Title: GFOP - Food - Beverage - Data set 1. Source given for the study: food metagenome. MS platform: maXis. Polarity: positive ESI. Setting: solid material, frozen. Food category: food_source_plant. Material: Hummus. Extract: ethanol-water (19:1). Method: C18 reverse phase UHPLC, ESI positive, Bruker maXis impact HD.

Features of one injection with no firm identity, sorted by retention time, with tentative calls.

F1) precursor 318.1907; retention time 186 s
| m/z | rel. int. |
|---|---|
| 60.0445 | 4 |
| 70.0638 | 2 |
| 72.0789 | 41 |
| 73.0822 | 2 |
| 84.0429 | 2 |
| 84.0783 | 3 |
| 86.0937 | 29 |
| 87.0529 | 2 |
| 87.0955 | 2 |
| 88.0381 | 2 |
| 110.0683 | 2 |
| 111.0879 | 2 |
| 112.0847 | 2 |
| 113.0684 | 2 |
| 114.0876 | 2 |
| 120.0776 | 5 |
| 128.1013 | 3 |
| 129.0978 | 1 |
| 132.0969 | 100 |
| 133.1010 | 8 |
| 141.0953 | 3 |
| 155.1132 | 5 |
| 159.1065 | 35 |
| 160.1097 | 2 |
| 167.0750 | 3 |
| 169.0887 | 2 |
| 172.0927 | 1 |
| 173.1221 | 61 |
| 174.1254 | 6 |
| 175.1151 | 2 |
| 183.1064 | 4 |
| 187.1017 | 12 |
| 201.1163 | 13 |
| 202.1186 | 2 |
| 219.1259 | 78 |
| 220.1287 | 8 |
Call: Ion formula probably C15H28NO6+. The call may need more than this one scan. Much of the strong signal is not assigned to this ion.

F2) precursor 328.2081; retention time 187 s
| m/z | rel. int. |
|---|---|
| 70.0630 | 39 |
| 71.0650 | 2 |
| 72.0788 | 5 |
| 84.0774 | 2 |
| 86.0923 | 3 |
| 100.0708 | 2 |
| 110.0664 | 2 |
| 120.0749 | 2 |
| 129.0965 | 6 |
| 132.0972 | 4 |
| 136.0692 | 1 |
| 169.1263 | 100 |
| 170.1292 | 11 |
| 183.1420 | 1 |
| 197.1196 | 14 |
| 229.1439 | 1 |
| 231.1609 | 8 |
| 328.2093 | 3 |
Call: Ion formula probably C15H31NNaO5+. Another ion of the same compound would help confirm this. Much of the strong signal is not assigned to this ion.

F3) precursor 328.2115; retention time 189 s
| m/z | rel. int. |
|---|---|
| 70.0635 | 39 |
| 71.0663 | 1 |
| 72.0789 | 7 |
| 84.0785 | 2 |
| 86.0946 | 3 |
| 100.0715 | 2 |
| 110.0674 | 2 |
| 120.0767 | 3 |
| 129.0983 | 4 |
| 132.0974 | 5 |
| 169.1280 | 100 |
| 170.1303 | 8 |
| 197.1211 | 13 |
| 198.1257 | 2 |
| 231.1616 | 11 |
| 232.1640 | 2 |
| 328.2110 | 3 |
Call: Ion formula C15H31NNaO5+; adduct and structure open. Another ion of the same compound would help confirm this. Much of the strong signal is not assigned to this ion.

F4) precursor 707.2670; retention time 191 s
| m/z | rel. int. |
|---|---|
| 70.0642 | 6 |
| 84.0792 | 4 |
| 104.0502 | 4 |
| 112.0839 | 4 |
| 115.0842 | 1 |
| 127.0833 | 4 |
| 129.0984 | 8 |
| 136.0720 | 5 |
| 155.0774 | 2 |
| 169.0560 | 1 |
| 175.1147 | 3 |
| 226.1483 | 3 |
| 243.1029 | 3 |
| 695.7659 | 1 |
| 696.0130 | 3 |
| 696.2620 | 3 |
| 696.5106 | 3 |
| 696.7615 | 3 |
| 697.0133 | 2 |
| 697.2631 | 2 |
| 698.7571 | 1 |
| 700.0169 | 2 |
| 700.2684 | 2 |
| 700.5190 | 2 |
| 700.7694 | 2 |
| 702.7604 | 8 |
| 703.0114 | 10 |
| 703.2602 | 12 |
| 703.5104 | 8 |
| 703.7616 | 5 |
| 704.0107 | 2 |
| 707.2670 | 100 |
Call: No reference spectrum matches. No confident formula. Low-mass fragments fit 104.0502 C7H6N+, 70.0642 C4H8N+. Commonly read as 70.0642 (proline immonium), though other structures fit.

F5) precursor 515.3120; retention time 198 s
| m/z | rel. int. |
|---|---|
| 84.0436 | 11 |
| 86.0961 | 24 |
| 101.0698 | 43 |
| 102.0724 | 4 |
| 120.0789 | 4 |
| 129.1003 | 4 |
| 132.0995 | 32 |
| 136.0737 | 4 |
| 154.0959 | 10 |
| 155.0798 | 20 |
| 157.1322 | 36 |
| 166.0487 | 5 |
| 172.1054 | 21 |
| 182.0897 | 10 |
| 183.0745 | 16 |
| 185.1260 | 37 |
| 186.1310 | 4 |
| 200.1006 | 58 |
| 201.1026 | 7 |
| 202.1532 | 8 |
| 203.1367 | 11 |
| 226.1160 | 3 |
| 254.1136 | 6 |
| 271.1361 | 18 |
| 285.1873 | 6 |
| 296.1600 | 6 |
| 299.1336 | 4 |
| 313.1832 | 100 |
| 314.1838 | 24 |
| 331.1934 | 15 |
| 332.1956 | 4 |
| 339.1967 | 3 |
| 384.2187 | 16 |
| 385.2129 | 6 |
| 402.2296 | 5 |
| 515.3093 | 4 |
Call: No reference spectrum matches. No confident formula. Low-mass fragments fit 101.0698 C4H9N2O+, 86.0961 C5H12N+. Commonly read as 86.0961 (leucine or isoleucine immonium), though other structures fit.

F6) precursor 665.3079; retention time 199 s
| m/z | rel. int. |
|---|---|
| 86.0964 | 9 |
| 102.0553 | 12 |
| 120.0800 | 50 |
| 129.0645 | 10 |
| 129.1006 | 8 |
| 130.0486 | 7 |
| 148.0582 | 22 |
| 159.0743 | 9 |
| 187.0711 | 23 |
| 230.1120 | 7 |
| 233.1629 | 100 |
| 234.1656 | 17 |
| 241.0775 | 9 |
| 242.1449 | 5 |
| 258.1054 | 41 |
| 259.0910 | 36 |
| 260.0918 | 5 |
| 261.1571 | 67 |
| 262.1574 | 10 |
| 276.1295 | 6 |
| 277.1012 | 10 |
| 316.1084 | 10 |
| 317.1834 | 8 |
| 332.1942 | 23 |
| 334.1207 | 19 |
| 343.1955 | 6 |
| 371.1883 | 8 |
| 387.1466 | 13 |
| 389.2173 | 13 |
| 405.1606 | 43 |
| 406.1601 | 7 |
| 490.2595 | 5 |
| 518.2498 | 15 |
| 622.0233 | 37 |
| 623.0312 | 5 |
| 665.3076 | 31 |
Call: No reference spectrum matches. No confident formula. Low-mass fragments fit 102.0553 C4H8NO2+, 86.0964 C5H12N+.

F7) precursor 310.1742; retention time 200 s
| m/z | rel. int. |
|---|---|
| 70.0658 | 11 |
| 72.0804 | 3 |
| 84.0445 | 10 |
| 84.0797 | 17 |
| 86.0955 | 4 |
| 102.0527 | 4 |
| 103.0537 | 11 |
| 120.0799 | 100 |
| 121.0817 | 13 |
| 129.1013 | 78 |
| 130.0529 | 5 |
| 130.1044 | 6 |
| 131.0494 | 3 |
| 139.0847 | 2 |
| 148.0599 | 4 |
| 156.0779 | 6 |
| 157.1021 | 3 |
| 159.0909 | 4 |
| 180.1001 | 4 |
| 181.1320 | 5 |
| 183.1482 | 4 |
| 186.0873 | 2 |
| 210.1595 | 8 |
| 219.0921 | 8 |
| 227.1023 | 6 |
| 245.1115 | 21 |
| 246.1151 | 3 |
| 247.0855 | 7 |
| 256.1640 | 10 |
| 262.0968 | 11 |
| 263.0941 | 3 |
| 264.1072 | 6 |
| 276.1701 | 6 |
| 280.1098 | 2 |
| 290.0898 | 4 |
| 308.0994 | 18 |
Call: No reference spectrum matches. No confident formula. Low-mass fragments fit 84.0797 C5H10N+, 84.0445 C4H6NO+, 70.0658 C4H8N+. Commonly read as 84.0797 (lysine or pipecolate immonium), though other structures fit.

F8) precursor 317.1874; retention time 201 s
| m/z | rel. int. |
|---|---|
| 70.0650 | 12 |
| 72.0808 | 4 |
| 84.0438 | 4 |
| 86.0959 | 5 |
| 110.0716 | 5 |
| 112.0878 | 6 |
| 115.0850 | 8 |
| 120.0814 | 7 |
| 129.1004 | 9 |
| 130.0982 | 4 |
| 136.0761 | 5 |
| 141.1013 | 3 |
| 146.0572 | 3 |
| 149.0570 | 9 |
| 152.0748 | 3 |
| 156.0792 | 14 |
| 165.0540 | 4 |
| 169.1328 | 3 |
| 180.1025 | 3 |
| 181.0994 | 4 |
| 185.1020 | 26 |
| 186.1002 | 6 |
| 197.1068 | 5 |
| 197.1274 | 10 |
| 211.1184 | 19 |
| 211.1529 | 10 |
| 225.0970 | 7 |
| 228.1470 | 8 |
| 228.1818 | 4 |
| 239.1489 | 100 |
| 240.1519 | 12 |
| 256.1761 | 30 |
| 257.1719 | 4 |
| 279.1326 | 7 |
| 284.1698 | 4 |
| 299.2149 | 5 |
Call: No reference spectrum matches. No confident formula. Low-mass fragments fit 120.0814 C8H10N+, 86.0959 C5H12N+, 70.0650 C4H8N+.

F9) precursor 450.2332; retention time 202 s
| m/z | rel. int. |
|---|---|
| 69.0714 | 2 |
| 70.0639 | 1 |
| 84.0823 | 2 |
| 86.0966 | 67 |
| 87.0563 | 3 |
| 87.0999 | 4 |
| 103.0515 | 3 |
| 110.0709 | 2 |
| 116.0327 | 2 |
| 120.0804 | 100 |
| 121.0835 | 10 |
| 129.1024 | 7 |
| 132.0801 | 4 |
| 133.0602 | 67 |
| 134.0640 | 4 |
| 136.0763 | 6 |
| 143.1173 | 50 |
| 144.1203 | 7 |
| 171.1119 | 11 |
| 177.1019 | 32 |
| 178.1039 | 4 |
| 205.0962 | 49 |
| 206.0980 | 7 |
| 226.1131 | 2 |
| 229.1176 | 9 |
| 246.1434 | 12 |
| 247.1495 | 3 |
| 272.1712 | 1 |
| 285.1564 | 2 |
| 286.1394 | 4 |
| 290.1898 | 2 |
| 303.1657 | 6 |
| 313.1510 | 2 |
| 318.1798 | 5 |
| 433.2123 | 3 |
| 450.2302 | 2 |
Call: Tentatively CC(C)CC(NC(=O)C(Cc1ccccc1)NC(=O)CN)C(=O)NCC(=O)NCC(=O)O or a related isomer (C21H31N5O6, [M+H]+). Class: Polypeptides.
Peaks:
86.0966: C5H12N+
120.0804: C8H10N+
129.1024: C6H13N2O+
132.0801: C9H10N+
133.0602: C4H9N2O3+
136.0763: C8H10NO+
143.1173: C7H15N2O+
177.1019: C10H13N2O+
246.1434: C10H20N3O4+
303.1657: C12H23N4O5+

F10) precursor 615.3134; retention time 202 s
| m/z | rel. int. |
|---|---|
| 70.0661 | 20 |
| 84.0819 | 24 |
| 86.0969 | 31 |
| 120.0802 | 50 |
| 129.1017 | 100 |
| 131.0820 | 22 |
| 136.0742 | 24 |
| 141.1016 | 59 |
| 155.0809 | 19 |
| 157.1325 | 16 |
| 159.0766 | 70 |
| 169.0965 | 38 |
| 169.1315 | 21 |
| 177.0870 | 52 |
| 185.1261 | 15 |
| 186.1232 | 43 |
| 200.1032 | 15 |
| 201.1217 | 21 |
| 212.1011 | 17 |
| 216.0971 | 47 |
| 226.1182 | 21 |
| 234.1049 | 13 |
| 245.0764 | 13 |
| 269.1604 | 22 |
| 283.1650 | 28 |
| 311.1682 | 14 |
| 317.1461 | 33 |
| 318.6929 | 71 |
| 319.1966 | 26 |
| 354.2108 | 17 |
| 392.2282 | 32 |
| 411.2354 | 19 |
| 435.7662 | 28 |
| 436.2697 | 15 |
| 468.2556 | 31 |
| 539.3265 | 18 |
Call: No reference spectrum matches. No confident formula. Low-mass fragments fit 86.0969 C5H12N+, 84.0819 C5H10N+, 70.0661 C4H8N+. Commonly read as 86.0969 (leucine or isoleucine immonium), 84.0819 (lysine or pipecolate immonium), 70.0661 (proline immonium), though other structures fit.

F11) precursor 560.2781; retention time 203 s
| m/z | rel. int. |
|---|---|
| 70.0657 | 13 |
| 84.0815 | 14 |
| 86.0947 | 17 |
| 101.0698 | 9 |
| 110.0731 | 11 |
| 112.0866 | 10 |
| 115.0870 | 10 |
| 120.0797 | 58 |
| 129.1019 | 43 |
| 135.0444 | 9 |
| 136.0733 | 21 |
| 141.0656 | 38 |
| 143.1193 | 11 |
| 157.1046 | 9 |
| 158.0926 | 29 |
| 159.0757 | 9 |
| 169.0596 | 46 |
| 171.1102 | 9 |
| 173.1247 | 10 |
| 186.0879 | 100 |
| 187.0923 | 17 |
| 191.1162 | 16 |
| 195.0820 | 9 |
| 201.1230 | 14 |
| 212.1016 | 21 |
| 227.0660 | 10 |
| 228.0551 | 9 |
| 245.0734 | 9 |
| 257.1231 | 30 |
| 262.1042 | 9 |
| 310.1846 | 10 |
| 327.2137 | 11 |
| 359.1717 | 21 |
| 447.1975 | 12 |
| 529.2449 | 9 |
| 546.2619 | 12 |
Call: Ion formula probably C27H38N5O8+. This scan alone may not settle the call.
Structure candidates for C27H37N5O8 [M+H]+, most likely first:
CC(N)C(=O)N1CCCC1C(=O)NC(Cc1ccccc1)C(=O)N1CCCC1C(=O)NC(CCC(=O)O)C(=O)O, p=47%
not listed, p=53%
Peaks:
70.0657: C4H8N+
84.0815: C5H10N+
112.0866: C5H10N3+
115.0870: C5H11N2O+
120.0797: C8H10N+
129.1019: C6H13N2O+
135.0444: C8H7O2+
141.0656: C6H9N2O2+
143.1193: C7H15N2O+
158.0926: C6H12N3O2+
186.0879: C7H12N3O3+
195.0820: C14H11O+
201.1230: C9H17N2O3+
227.0660: C9H11N2O5+
262.1042: C9H16N3O6+
310.1846: C13H28NO7+
546.2619: C26H36N5O8+ loss of CH2

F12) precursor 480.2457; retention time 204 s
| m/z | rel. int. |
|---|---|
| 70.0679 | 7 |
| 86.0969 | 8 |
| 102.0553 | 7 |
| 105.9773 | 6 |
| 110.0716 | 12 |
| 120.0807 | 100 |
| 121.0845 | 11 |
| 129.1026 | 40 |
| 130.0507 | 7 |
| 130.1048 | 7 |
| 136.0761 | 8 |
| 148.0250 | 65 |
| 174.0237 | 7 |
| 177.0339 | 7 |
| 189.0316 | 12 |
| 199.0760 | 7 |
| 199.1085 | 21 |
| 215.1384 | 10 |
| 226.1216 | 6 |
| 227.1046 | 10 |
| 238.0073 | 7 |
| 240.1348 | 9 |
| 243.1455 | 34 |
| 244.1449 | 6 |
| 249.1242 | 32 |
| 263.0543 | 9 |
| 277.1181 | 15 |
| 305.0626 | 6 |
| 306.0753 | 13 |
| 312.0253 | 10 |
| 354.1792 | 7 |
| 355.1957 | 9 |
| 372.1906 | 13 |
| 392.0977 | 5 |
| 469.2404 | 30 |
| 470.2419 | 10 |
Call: Ion formula probably C21H38NO11+. Another ion of the same compound would help confirm this.
Peaks:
86.0969: C5H12N+
102.0553: C4H8NO2+
105.9773: CNO5+
120.0807: C8H10N+
130.0507: C5H8NO3+
136.0761: C8H10NO+
148.0250: C4H6NO5+
174.0237: C2H8NO8+
199.0760: C13H11O2+
226.1216: C15H16NO+
263.0543: C13H11O6+
354.1792: C14H28NO9+
355.1957: C15H31O9+
372.1906: C14H30NO10+

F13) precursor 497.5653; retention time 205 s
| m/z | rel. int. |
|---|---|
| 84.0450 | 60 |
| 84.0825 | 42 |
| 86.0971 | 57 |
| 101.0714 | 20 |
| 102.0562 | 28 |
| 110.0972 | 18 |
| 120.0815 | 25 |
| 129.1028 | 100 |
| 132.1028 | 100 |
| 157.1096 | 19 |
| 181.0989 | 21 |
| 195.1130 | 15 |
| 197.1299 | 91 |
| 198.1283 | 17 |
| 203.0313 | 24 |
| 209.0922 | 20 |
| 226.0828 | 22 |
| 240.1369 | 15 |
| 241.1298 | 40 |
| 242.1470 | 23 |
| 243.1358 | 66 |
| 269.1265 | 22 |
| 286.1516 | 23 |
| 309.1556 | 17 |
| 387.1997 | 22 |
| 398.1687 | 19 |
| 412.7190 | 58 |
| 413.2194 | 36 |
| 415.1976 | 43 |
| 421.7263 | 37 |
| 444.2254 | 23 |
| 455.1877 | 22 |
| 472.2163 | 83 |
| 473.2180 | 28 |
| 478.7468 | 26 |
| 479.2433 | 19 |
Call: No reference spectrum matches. No confident formula. Low-mass fragments fit 120.0815 C8H10N+, 110.0972 C7H12N+, 102.0562 C4H8NO2+, 101.0714 C4H9N2O+, 86.0971 C5H12N+, 84.0450 C4H6NO+. Commonly read as 120.0815 (phenylalanine immonium), 86.0971 (leucine or isoleucine immonium), 84.0450 (glutamate or glutamine fragment), though other structures fit.

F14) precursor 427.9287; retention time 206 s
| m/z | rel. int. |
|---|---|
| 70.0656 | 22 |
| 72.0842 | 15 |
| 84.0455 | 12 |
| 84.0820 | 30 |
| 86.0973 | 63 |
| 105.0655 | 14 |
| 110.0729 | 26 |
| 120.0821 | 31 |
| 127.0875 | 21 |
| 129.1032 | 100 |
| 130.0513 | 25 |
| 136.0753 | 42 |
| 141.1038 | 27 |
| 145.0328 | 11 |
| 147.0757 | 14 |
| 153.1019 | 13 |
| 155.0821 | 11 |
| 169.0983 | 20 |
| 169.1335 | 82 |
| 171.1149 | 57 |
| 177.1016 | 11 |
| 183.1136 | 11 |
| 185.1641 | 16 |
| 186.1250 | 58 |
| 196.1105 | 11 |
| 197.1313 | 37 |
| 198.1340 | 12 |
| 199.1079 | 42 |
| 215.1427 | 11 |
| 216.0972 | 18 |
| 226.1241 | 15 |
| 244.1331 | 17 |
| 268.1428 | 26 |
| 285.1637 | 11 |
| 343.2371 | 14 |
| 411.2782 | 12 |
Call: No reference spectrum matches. No confident formula. Low-mass fragments fit 147.0757 C5H11N2O3+, 141.1038 C7H13N2O+, 120.0821 C8H10N+, 105.0655 C3H9N2O2+, 86.0973 C5H12N+, 84.0820 C5H10N+, 84.0455 C4H6NO+, 70.0656 C4H8N+. Commonly read as 120.0821 (phenylalanine immonium), 86.0973 (leucine or isoleucine immonium), 84.0820 (lysine or pipecolate immonium), though other structures fit.

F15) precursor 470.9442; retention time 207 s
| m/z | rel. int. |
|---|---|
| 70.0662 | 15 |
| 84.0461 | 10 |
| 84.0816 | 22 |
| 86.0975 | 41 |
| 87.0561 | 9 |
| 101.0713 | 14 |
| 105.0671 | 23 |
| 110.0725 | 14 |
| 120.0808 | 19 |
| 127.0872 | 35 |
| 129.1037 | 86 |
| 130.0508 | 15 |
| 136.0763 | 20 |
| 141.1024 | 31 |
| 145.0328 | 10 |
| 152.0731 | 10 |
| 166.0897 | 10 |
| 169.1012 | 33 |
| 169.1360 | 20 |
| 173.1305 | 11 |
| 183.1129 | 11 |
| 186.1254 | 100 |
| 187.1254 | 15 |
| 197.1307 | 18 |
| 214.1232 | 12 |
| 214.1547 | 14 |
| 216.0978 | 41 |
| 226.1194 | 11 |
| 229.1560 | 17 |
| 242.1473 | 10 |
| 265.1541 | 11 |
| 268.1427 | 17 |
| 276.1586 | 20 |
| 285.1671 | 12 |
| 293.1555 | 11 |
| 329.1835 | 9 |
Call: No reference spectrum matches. No confident formula. Low-mass fragments fit 129.1037 C6H13N2O+, 101.0713 C4H9N2O+, 87.0561 C3H7N2O+, 86.0975 C5H12N+, 84.0816 C5H10N+, 70.0662 C4H8N+. Commonly read as 86.0975 (leucine or isoleucine immonium), 84.0816 (lysine or pipecolate immonium), 70.0662 (proline immonium), though other structures fit.
